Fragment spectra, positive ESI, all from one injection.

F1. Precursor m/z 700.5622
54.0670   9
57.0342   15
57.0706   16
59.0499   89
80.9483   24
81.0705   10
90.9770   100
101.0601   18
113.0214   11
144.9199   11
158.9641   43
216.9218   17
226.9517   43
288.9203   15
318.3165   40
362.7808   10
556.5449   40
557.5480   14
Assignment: Fragments with one fitting formula: 101.0601 C5H9O2+, 81.0705 C6H9+, 59.0499 C3H7O+, 57.0706 C4H9+, 57.0342 C3H5O+. Eluted at 4250 s.

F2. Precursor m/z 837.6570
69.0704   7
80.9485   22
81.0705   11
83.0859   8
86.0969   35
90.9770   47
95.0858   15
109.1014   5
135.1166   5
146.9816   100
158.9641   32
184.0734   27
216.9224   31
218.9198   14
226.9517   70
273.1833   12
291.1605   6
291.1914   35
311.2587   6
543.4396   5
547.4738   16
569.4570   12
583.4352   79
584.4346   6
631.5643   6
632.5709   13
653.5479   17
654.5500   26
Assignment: Fragments with one fitting formula: 135.1166 C10H15+, 109.1014 C8H13+, 95.0858 C7H11+, 86.0969 C5H12N+, 83.0859 C6H11+, 81.0705 C6H9+, 69.0704 C5H9+. Eluted at 4406 s.

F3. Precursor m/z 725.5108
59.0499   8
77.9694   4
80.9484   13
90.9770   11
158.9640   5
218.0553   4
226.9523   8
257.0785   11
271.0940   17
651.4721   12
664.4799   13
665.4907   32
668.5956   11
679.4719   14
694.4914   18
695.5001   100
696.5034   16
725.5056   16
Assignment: Losses from the precursor: C2H6O to 679.4719, C2H4O2 to 665.4907. Fragments with one fitting formula: 59.0499 C3H7O+. Eluted at 4295 s.

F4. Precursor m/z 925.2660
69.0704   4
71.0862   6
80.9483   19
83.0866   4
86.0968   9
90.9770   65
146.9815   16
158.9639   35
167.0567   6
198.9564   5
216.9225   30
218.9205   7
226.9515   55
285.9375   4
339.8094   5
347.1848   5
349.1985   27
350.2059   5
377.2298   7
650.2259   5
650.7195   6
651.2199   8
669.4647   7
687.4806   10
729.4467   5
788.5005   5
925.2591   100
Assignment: Fragments with one fitting formula: 167.0567 C6H7N4O2+, 86.0968 C5H12N+, 71.0862 C5H11+, 69.0704 C5H9+. Eluted at 4393 s.

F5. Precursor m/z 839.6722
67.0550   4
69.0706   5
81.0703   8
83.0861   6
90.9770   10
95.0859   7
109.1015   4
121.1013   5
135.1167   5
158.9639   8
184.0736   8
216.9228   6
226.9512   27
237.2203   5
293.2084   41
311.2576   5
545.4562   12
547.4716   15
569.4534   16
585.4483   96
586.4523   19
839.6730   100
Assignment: Tentative composition C51H92NaO7+. Eluted at 4466 s.

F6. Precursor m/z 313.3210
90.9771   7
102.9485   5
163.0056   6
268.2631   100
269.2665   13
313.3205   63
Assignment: Ion C19H41N2O+, likely [M+H]+ of C19H40N2O; structure open. Eluted at 4336 s.

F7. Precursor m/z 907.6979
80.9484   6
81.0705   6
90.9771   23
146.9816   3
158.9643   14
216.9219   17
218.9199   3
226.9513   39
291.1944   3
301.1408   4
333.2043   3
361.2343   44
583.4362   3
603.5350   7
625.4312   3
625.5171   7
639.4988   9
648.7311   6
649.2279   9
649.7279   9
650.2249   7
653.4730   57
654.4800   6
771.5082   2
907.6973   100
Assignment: Tentative composition C55H96NaO8+. Eluted at 4424 s.

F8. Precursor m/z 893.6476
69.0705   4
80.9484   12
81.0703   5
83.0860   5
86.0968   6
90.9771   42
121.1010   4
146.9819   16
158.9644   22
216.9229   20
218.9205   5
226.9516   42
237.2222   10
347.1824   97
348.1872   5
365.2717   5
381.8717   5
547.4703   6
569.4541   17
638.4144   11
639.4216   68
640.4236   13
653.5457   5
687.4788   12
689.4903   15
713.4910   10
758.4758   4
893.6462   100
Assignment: Fragments with one fitting formula: 86.0968 C5H12N+, 83.0860 C6H11+, 81.0703 C6H9+. Eluted at 4347 s.

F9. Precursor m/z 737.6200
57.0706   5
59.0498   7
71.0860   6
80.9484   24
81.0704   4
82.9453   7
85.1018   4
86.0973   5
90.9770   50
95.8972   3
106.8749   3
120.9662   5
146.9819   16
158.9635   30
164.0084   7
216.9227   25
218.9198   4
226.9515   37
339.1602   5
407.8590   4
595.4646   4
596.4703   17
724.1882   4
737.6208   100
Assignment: Fragments with one fitting formula: 85.1018 C6H13+, 81.0704 C6H9+, 71.0860 C5H11+, 59.0498 C3H7O+, 57.0706 C4H9+. Eluted at 4382 s.

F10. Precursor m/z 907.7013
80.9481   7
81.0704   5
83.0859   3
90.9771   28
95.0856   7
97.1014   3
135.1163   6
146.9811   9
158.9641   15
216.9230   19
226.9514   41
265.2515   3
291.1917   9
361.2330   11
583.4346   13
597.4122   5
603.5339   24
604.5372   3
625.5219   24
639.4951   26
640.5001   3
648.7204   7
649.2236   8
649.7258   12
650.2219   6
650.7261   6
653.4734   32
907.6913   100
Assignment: Tentative composition C55H96NaO8+. Eluted at 4400 s.

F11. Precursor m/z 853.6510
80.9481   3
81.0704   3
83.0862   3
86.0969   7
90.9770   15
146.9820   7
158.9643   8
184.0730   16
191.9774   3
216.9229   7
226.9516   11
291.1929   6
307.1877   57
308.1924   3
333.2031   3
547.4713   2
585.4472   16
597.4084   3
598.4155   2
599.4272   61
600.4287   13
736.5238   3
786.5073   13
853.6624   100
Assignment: Fragments with one fitting formula: 86.0969 C5H12N+, 83.0862 C6H11+. Eluted at 4309 s.

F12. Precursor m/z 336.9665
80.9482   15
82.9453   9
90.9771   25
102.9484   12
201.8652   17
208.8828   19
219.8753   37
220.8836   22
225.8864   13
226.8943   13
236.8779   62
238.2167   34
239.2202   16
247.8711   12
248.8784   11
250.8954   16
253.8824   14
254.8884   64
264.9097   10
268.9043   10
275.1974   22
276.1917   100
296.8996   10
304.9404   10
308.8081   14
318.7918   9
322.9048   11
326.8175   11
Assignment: Likely inorganic or metal-containing ion. Estimated probability 0.80. Eluted at 4406 s.

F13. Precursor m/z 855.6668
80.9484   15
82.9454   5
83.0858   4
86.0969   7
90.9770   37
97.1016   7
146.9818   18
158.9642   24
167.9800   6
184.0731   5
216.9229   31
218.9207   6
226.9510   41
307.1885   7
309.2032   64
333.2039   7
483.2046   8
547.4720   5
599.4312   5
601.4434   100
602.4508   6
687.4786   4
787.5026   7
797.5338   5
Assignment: Fragments with one fitting formula: 97.1016 C7H13+, 86.0969 C5H12N+. Eluted at 4373 s.

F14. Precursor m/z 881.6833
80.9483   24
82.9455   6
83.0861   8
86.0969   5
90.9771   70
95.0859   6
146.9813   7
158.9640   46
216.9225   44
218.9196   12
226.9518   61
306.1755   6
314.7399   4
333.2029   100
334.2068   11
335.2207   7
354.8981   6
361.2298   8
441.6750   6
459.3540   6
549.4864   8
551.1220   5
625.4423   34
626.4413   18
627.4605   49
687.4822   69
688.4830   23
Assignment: Fragments with one fitting formula: 95.0859 C7H11+, 83.0861 C6H11+. Eluted at 4468 s.

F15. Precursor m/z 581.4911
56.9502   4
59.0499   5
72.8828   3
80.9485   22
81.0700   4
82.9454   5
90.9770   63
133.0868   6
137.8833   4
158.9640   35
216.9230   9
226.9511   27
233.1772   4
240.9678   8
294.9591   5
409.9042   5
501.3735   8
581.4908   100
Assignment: Fragments with one fitting formula: 133.0868 C6H13O3+, 81.0700 C6H9+, 59.0499 C3H7O+. Eluted at 4366 s.

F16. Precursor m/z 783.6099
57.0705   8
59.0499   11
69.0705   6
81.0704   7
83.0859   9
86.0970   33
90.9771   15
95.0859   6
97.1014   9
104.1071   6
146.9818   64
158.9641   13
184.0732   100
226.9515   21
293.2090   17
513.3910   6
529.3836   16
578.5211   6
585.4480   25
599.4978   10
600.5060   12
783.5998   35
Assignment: Fragments with one fitting formula: 104.1071 C5H14NO+, 97.1014 C7H13+, 95.0859 C7H11+, 86.0970 C5H12N+, 83.0859 C6H11+, 81.0704 C6H9+, 69.0705 C5H9+, 59.0499 C3H7O+, 57.0705 C4H9+. Eluted at 4267 s.

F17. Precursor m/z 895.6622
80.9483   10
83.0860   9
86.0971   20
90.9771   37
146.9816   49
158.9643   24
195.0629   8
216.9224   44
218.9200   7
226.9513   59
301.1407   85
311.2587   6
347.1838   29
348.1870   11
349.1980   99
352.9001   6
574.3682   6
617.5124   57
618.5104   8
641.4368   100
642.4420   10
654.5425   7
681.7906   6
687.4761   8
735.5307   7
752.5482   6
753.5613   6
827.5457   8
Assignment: Fragments with one fitting formula: 86.0971 C5H12N+, 83.0860 C6H11+. Eluted at 4300 s.

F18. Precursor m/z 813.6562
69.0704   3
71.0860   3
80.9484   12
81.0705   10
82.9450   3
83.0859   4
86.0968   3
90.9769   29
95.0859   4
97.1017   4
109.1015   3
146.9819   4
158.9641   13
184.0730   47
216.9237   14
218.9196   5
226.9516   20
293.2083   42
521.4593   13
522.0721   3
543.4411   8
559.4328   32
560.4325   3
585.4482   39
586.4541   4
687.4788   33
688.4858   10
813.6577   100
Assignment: Fragments with one fitting formula: 109.1015 C8H13+, 97.1017 C7H13+, 95.0859 C7H11+, 86.0968 C5H12N+, 83.0859 C6H11+, 81.0705 C6H9+, 71.0860 C5H11+, 69.0704 C5H9+. Eluted at 4424 s.

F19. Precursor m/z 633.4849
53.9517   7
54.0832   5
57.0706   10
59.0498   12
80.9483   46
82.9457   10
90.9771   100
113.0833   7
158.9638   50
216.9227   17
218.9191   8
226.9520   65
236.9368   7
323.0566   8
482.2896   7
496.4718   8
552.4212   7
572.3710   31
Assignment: Fragments with one fitting formula: 59.0498 C3H7O+, 57.0706 C4H9+. Eluted at 4300 s.

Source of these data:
Organism: Bathymodiolus azoricus
Mass spectrometer: Q Exactive
Preparation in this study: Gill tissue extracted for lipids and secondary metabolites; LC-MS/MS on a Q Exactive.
Material: gill tissue
Title: Bathymodiolus comp
Accession: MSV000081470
